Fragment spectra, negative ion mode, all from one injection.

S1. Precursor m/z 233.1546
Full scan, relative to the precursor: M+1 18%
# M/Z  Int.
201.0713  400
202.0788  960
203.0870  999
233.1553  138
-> Tentative composition C15H21O2-. Much of the strong signal is not assigned to this ion. Retention 8.6 min. Energy setting: 40.

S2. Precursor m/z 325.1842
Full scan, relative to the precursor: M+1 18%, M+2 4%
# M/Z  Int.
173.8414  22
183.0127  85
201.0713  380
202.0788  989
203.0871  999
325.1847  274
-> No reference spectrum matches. Tentative formulas, best first: C19H22FN4-, score 0.12. Retention 8.6 min. Energy setting: 40.

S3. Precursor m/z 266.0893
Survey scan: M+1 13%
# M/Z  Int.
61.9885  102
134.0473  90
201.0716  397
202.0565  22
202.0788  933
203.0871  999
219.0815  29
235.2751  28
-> Tentative composition C10H12N5O4-. Much of the strong signal is not assigned to this ion. Retention 8.6 min. Energy setting: 50.

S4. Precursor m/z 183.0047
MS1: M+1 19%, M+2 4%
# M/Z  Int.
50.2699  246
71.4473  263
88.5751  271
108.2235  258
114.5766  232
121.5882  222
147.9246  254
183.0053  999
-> Ion formula C6H3N2O5-; adduct and structure open. A better scan would help confirm this. Much of the strong signal is not assigned to this ion. Retention 8.6 min. Energy setting: 40.

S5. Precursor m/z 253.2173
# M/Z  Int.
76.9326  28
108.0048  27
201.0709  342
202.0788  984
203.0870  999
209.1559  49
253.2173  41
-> C16H29O2-; most likely C16H30O2 as [M-H]-. No structure assigned. Much of the strong signal is not assigned to this ion. The spectrum may be mixed. Retention 8.7 min. Energy setting: 40.

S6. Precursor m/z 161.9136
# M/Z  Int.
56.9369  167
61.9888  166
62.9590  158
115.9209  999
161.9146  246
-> Reads as inorganic or metal-containing ion. Retention 8.9 min. Energy setting: 40.

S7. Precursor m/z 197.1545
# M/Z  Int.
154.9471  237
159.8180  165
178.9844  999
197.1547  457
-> Tentative composition C12H21O2-. Much of the strong signal is not assigned to this ion. The spectrum may be mixed. Retention 9.0 min. Energy setting: 40.

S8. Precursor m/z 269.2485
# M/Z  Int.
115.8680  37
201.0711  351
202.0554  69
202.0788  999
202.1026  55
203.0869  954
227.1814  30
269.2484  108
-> Tentative composition C17H33O2-. Much of the strong signal is not assigned to this ion. The spectrum may be mixed. Retention 9.0 min. Energy setting: 40.

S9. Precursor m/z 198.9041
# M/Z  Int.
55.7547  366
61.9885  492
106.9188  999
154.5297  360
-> Reads as inorganic or metal-containing ion. A better scan would help confirm this. The spectrum may be mixed. Retention 9.1 min. Energy setting: 40.

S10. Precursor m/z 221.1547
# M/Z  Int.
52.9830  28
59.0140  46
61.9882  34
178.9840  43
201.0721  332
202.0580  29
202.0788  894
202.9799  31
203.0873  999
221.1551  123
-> Tentative composition C14H21O2-. Much of the strong signal is not assigned to this ion. The spectrum may be mixed. Retention 9.1 min. Energy setting: 40.

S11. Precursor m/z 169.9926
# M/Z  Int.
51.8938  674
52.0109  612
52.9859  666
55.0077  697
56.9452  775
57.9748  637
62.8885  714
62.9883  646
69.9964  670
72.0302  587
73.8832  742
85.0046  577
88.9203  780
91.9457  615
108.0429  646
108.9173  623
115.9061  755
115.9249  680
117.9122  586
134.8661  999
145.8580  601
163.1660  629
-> Reads as inorganic or metal-containing ion. Retention 9.2 min. Energy setting: 40.

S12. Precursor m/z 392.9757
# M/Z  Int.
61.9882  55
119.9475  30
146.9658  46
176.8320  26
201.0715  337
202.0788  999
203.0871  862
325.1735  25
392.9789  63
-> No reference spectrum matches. Tentative formulas, best first: C18H11Cl2O4S-, score 0.34. Retention 9.3 min. Energy setting: 40.

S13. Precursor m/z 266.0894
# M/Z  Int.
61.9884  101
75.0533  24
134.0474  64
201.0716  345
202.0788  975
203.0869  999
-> Tentative composition C10H12N5O4-. Much of the strong signal is not assigned to this ion. The spectrum may be mixed. Retention 9.3 min. Energy setting: 50.

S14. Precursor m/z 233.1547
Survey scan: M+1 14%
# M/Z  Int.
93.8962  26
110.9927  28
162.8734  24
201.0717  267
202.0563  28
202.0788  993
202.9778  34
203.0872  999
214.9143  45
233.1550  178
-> Tentative composition C15H21O2-. Much of the strong signal is not assigned to this ion. Retention 9.3 min. Energy setting: 40.

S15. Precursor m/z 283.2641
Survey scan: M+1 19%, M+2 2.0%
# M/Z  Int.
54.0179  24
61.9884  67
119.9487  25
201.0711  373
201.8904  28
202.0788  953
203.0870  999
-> Ion formula C18H35O2-; adduct and structure open. Much of the strong signal is not assigned to this ion. Retention 9.4 min. Energy setting: 40.

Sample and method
MS platform: Thermo Orbitrap Exploris 120
Run type: pooled QC
Method: QC scan range m/z 150-400
Sample metadata: material: Colon; chromatography: HILIC; Atlantis Premier BEH Z-HILIC Column (2.1 × 100 mm, 1.7 μm)
Dataset: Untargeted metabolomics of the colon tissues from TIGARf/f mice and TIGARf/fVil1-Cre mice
